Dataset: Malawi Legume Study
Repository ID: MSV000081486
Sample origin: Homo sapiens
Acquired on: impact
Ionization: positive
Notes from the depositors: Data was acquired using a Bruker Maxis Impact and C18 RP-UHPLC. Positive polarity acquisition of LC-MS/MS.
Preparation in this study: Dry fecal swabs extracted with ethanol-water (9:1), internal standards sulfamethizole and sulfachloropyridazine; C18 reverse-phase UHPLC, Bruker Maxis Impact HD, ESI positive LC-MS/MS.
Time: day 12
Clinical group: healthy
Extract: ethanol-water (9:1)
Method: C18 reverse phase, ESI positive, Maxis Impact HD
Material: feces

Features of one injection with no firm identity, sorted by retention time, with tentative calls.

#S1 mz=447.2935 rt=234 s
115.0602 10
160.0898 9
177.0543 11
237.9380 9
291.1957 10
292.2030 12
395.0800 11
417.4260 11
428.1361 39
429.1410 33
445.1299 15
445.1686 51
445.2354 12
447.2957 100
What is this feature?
Best ion formula, uncertain: C21H44NaO8+. This ion alone may not settle the call. Some main peaks are unassigned, so the spectrum may be mixed.

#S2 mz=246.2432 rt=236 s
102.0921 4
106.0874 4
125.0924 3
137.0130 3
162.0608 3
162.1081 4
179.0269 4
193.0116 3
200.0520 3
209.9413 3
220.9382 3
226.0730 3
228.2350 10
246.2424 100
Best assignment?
The ion is C14H32NO2+.

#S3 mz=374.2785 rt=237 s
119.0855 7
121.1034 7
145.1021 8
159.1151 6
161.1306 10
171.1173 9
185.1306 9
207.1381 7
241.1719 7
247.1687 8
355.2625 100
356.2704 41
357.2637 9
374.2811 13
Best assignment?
By mass alone: 171.1173 C13H15+, 145.1021 C11H13+, 119.0855 C9H11+. Ranked ion formulas (unconfirmed): C22H36N3O2+, score 0.35. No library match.

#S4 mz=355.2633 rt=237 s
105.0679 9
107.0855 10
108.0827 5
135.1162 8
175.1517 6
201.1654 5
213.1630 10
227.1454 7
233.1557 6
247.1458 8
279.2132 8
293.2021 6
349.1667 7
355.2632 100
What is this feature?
Best ion formula, uncertain: C24H35O2+.

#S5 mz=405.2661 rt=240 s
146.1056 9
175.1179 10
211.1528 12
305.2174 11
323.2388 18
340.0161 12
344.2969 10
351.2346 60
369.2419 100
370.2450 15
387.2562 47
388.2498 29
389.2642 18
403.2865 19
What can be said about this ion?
Likely formula C24H36O5 ([M+H]+, ion C24H37O5+). Confidence 0.71.
Peak formulas, by exact mass: 323.2388 C23H31O+ loss of CH6O4 | 351.2346 C24H31O2+ loss of 3 H2O | 369.2419 C24H33O3+ loss of 2 H2O | 387.2562 C24H35O4+ loss of H2O

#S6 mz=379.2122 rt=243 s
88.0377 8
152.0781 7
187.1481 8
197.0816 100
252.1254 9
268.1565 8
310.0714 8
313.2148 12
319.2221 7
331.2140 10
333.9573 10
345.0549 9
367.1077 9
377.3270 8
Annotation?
[M+H]+ of C21H30O6; best candidate, uncertain: CCCCCCCCCC(=CC1=C(C)C(=O)C(OC)=C(OC)C1=O)C(=O)O. Confidence 0.56.
Structure candidates for C21H30O6 [M+H]+, most likely first: CCCCCCCCCC(=CC1=C(C)C(=O)C(OC)=C(OC)C1=O)C(=O)O: 0.56 | something else: 0.44
Peak formulas, by exact mass: 187.1481 C14H19+ loss of C7H12O6 | 197.0816 C10H13O4+ loss of C11H18O2

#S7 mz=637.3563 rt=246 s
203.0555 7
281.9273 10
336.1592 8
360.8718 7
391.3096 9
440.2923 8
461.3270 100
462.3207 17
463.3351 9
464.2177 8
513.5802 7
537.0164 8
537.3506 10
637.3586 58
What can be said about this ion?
Best ion formula, uncertain: C32H54NaO11+. A better scan would help confirm this. Confidence 0.76.
Peak formulas, by exact mass: 203.0555 C8H11O6+ | 637.3586 C32H54NaO11+ precursor

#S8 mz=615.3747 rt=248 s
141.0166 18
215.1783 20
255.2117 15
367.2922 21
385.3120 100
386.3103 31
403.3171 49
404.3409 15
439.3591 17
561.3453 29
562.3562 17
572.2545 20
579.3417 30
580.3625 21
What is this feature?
Likely formula C32H54O11 ([M+H]+, ion C32H55O11+).

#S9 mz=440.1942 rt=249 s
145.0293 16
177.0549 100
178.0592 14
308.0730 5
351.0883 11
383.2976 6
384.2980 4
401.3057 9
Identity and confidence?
Best ion formula, uncertain: C21H30NO9+. A better scan would help confirm this. Confidence 0.67.
Peak formulas, by exact mass: 145.0293 C9H5O2+ | 177.0549 C10H9O3+

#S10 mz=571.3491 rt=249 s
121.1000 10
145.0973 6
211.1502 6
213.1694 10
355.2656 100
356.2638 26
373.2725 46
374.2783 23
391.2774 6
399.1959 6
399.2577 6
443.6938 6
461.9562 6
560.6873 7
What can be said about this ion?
Likely formula C30H50O10 ([M+H]+, ion C30H51O10+).

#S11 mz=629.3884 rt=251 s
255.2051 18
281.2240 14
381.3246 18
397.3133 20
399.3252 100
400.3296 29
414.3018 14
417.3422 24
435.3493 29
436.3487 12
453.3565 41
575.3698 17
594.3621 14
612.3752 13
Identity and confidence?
Best ion formula, uncertain: C33H57O11+. A better scan would help confirm this.

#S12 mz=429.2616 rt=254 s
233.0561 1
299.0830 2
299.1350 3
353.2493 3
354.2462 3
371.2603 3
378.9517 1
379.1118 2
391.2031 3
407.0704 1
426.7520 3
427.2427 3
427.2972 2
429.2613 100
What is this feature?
Best ion formula, uncertain: C24H38NaO5+. A better scan would help confirm this.

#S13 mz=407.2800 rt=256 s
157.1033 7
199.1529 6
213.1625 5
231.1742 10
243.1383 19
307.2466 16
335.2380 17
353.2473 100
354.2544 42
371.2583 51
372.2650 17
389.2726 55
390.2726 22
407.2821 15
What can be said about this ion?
[M+H]+ of C24H38O5; best candidate, uncertain: 3-alpha-7-beta-12-keto, CC(CCC(=O)O)C1CCC2C3C(O)CC4CC(O)CCC4(C)C3CC(=O)C12C. Confidence 0.56.
Structure candidates for C24H38O5 [M+H]+, most likely first: 3-alpha-7-beta-12-keto, CC(CCC(=O)O)C1CCC2C3C(O)CC4CC(O)CCC4(C)C3CC(=O)C12C: 0.56 | 3alpha,12beta-Dihydroxy-11-oxo-5beta-cholan-24-oic Acid, CC(CCC(=O)O)C1CCC2C3CCC4CC(O)CCC4(C)C3C(=O)C(O)C12C: 0.05 | CC(CCC(=O)O)C1CC(=O)C2C3CCC4CC(O)CCC4(C)C3CC(O)C12C: 0.04 | something else: 0.35
Peak formulas, by exact mass: 213.1625 C16H21+ loss of C8H18O5 | 231.1742 C16H23O+ loss of C8H16O4 | 307.2466 C16H35O5+ loss of C8H4 | 335.2380 C24H31O+ loss of H8O4 | 353.2473 C24H33O2+ loss of 3 H2O | 371.2583 C24H35O3+ loss of 2 H2O | 407.2821 C24H39O5+ precursor

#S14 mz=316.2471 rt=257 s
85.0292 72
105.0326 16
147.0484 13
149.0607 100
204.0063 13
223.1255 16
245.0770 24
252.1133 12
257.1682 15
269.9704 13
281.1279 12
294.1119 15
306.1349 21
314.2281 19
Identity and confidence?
By mass alone: 85.0292 C4H5O2+. Ranked ion formulas (unconfirmed): C17H34NO4+, score 0.15. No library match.

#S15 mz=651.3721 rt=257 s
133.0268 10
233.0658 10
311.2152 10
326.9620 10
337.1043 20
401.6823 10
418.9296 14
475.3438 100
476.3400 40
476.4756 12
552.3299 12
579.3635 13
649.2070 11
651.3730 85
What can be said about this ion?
Best ion formula, uncertain: C33H56NaO11+. Class: Steroids and steroid derivatives. Confidence 0.53.
Peak formulas, by exact mass: 133.0268 C6H6NaO2+ | 233.0658 C9H13O7+ | 651.3730 C33H56NaO11+ precursor

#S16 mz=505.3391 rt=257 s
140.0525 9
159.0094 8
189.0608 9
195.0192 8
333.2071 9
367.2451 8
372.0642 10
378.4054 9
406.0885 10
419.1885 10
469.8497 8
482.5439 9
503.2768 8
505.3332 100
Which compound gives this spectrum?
Best ion formula, uncertain: C24H50NaO9+. This ion alone may not settle the call.

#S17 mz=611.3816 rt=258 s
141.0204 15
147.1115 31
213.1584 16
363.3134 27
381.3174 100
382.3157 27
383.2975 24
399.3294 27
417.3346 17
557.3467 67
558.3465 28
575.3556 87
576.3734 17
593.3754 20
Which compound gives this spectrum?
Best ion formula, uncertain: C33H55O10+. Confidence 0.79.
Peak formulas, by exact mass: 363.3134 C20H43O5+ | 381.3174 C27H41O+ | 383.2975 C26H39O2+ | 399.3294 C27H43O2+ | 417.3346 C27H45O3+ loss of C6H10O7 | 557.3467 C33H49O7+ loss of 3 H2O | 575.3556 C33H51O8+ loss of 2 H2O

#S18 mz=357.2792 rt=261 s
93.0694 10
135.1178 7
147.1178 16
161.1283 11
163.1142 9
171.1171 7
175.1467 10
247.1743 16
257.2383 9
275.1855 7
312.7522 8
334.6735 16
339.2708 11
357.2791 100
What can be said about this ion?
Best ion formula, uncertain: C24H37O2+.

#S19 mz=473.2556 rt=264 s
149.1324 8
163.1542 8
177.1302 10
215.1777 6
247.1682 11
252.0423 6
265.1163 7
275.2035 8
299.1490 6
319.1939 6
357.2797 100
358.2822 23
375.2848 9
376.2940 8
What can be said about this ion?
Likely formula C24H40O7S ([M+H]+, ion C24H41O7S+).

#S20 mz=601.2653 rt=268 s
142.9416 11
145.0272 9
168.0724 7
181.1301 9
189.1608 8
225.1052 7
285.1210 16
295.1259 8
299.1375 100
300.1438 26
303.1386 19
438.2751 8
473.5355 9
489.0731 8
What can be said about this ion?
Best ion formula, uncertain: C33H37N4O7+. Class: Tetrapyrroles and derivatives. Confidence 0.53.
Peak formulas, by exact mass: 181.1301 C5H17N4O3+ | 189.1608 C9H21N2O2+ | 285.1210 C11H17N4O5+ | 295.1259 C9H19N4O7+ | 303.1386 C21H19O2+

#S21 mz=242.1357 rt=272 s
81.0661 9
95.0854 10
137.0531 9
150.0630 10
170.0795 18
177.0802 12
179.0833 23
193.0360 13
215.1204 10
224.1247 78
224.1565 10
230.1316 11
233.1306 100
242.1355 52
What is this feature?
Neutral losses: H2O to 224.1247. No formula scored well. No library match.

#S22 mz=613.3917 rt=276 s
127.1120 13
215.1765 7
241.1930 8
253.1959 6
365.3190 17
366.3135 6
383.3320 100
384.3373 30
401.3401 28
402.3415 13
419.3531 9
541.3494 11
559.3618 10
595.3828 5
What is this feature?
Tentatively cholestane-3,7,12,25-tetrol-3-glucuronide, CC(CCCC(C)(C)O)C1CCC2C3C(O)CC4CC(OC5OC(C(=O)O)C(O)C(O)C5O)CCC4(C)C3CC(O)C12C or a related isomer (C33H56O10, [M+H]+). Confidence 0.51.
Structure candidates for C33H56O10 [M+H]+, most likely first: cholestane-3,7,12,25-tetrol-3-glucuronide, CC(CCCC(C)(C)O)C1CCC2C3C(O)CC4CC(OC5OC(C(=O)O)C(O)C(O)C5O)CCC4(C)C3CC(O)C12C: 0.19 | something else: 0.81
Peak formulas, by exact mass: 127.1120 C8H15O+ | 253.1959 C19H25+ | 383.3320 C27H43O+ | 401.3401 C27H45O2+ | 419.3531 C27H47O3+ loss of C6H10O7 | 541.3494 C33H49O6+ loss of H8O4 | 559.3618 C33H51O7+ loss of 3 H2O | 595.3828 C33H55O9+ loss of H2O

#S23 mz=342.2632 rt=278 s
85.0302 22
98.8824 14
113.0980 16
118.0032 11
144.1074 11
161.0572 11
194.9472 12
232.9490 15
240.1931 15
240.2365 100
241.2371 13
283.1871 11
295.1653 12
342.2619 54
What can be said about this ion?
The ion is C19H36NO4+. A better scan would help confirm this. Some main peaks are unassigned, so the spectrum may be mixed.

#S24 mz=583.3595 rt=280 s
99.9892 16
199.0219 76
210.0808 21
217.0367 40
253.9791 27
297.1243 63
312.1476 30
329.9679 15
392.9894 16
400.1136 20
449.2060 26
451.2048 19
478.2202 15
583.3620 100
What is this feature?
Best ion formula, uncertain: C33H52NaO7+. This ion alone may not settle the call.

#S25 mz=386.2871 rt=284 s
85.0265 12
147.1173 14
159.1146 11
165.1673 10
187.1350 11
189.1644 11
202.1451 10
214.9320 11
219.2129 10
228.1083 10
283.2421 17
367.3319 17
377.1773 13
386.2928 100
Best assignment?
Best ion formula, uncertain: C21H40NO5+. A better scan would help confirm this.

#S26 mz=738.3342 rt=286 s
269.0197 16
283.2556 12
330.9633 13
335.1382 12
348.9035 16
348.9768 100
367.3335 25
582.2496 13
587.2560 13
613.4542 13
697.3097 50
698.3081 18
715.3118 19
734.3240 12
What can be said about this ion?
No formula scored well. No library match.

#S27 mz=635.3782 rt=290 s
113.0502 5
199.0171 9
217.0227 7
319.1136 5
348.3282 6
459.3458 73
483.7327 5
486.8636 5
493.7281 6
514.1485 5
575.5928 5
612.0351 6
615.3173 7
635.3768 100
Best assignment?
Likely formula C33H56O10 ([M+Na]+, ion C33H56NaO10+). A better scan would help confirm this. Confidence 0.74.
Structure candidates for C33H56O10 [M+Na]+, most likely first: cholestane-3,7,12,25-tetrol-3-glucuronide, CC(CCCC(C)(C)O)C1CCC2C3C(O)CC4CC(OC5OC(C(=O)O)C(O)C(O)C5O)CCC4(C)C3CC(O)C12C: 0.15 | CC(C)CC(CC(C)C1CCC2C3C(O)CC4CC(O)CCC4(C)C3CC(O)C12C)OC1OC(C(=O)O)C(O)C(O)C1O: 0.03 | something else: 0.82
Peak formulas, by exact mass: 459.3458 C27H48NaO4+ loss of C6H8O6 | 635.3768 C33H56NaO10+ precursor

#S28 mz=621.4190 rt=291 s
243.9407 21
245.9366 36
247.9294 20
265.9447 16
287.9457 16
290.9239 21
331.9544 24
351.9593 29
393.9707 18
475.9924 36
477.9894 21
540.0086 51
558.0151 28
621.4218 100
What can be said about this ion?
The ion is C30H62NaO11+. This ion alone may not settle the call. Some main peaks are unassigned, so the spectrum may be mixed.

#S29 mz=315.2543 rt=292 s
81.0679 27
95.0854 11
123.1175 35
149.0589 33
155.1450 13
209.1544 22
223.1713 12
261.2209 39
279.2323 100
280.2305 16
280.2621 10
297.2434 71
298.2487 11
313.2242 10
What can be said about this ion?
Likely formula C18H34O4 ([M+H]+, ion C18H35O4+). Confidence 0.71.
Peak formulas, by exact mass: 95.0854 C7H11+ | 123.1175 C9H15+ loss of C9H20O4 | 261.2209 C18H29O+ loss of 3 H2O | 279.2323 C18H31O2+ loss of 2 H2O | 297.2434 C18H33O3+ loss of H2O
